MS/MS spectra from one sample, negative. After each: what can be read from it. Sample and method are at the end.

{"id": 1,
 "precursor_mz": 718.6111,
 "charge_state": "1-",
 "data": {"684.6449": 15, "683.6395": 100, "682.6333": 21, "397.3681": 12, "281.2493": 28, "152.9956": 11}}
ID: Ion formula C42H85ClNO5-; adduct and structure open. A better scan would help confirm this. tR 1103 s. CE 30.

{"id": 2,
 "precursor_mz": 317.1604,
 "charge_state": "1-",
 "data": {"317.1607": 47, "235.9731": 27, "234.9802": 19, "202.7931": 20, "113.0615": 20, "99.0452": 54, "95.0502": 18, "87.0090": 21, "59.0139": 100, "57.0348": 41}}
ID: Ion formula probably C15H25O7-. Estimated probability 0.84. tR 1104 s. CE 30.
Annotated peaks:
  317.1607 precursor
  113.0615 C6H9O2-
  99.0452 C5H7O2-
  95.0502 C6H7O-
  87.0090 C3H3O3-
  59.0139 C2H3O2-
  57.0348 C3H5O-

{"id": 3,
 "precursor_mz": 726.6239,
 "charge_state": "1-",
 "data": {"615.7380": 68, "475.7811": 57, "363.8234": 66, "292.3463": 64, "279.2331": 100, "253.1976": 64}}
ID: Ion formula probably C43H84NO7-. A better scan would help confirm this. Much of the strong signal is not assigned to this ion. tR 1103 s. CE 30.

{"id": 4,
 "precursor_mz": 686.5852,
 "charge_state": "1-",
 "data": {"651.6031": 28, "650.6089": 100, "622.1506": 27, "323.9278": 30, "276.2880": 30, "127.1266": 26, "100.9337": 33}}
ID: Reads as inorganic or metal-containing ion. Estimated probability 0.65. tR 1103 s. CE 30.

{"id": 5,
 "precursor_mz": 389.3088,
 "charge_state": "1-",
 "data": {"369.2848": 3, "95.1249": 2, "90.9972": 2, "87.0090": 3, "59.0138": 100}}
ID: Candidate ion formulas, none certain: C22H45O3S- 0.67. The first would be C22H46O3S as [M-H]-. tR 1103 s. CE 30.

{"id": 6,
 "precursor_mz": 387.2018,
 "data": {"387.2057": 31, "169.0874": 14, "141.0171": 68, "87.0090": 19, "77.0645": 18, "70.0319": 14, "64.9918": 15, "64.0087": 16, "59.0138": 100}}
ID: Ion formula probably C19H31O8-. A better scan would help confirm this. Estimated probability 0.83. The spectrum may be mixed. tR 1103 s. CE 30.
Annotated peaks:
  387.2057 precursor
  169.0874 C9H13O3-
  87.0090 C3H3O3-
  59.0138 C2H3O2-

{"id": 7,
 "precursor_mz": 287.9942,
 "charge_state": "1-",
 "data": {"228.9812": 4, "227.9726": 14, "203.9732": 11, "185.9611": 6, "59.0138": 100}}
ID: Neutral losses: C2H4O2 to 227.9726. tR 1104 s. CE 30.

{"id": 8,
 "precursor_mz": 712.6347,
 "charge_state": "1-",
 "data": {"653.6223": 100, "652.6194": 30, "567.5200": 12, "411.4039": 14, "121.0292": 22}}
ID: Candidate ion formulas, none certain: C45H82N3O3- 0.40. tR 1104 s. CE 30.

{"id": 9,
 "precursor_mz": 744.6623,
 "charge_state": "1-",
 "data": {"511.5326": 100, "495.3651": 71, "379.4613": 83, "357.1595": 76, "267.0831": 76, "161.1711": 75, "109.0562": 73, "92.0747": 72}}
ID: Ion formula probably C44H88NO7-. What was isolated is the M+2 isotope of that ion. tR 1103 s. CE 30.

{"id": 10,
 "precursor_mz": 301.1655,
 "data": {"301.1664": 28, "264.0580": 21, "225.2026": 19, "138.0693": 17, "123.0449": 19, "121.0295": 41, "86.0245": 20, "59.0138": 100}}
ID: Ion formula C15H25O6-; adduct and structure open. A better scan would help confirm this. Estimated probability 0.96. The spectrum may be mixed. tR 1103 s. CE 30.
Annotated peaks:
  301.1664 precursor
  138.0693 C8H10O2-•
  123.0449 C7H7O2-
  121.0295 C7H5O2-
  59.0138 C2H3O2-

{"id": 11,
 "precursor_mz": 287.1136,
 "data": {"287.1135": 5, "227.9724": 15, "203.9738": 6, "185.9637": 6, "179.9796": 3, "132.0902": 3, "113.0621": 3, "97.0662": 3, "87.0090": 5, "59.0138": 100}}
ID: Ion formula probably C13H19O7-. Estimated probability 0.56. The spectrum may be mixed. tR 1104 s. CE 30.
Annotated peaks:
  287.1135 precursor
  87.0090 C3H3O3-
  59.0138 C2H3O2-

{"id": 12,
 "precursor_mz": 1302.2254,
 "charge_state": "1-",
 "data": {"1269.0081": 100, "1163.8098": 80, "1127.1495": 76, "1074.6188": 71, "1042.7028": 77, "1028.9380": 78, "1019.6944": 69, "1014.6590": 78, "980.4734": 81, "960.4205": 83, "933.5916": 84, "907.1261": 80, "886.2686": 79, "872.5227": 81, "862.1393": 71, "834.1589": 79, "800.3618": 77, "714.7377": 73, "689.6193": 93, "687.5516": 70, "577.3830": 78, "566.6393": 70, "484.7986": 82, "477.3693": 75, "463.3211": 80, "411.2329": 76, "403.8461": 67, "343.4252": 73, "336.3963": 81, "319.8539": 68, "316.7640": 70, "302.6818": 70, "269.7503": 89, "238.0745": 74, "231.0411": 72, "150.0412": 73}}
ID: Ion formula C82H161N2O8-; adduct and structure open. Another ion of the same compound would help confirm this. Much of the strong signal is not assigned to this ion. tR 1104 s. CE 30.

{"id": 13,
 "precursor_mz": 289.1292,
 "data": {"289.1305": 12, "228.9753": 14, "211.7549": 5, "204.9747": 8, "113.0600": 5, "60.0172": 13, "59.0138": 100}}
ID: Ion formula probably C13H21O7-. A better scan would help confirm this. Estimated probability 0.79. The spectrum may be mixed. tR 1102 s. CE 30.
Annotated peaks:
  289.1305 precursor
  113.0600 C6H9O2-
  59.0138 C2H3O2-

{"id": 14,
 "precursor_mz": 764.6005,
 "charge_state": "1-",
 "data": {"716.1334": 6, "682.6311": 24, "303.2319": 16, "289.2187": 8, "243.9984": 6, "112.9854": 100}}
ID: Probably Cer 41:1;O3, C41H81NO4, as [M+CF3COO]-. Another ion of the same compound would help confirm this. Estimated probability 0.89. tR 1103 s. CE 30.
Annotated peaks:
  303.2319 C20H31O2-
  289.2187 C16H30FO3-
  112.9854 C2F3O2-

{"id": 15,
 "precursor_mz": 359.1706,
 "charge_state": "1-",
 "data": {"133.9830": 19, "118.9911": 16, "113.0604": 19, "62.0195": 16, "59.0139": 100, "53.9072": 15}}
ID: Ion formula probably C17H27O8-. Estimated probability 0.77. tR 1103 s. CE 30.
Annotated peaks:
  113.0604 C6H9O2-
  59.0139 C2H3O2-

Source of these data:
Source: Caenorhabditis elegans
Instrument: Thermo Orbitrap ID-X Tribrid
Sample: medium: NGM plates with OP50, 51 mM NaCl; time: day 1 adult; material: whole worms (day 1 adults); method: negative mode lipidomics, C18; genotype: wild type; chromatography: Reversed phase; Thermo Accucore Vanquish C18+ UHPLC (100 x 2.1mm, 1.5um)
Study: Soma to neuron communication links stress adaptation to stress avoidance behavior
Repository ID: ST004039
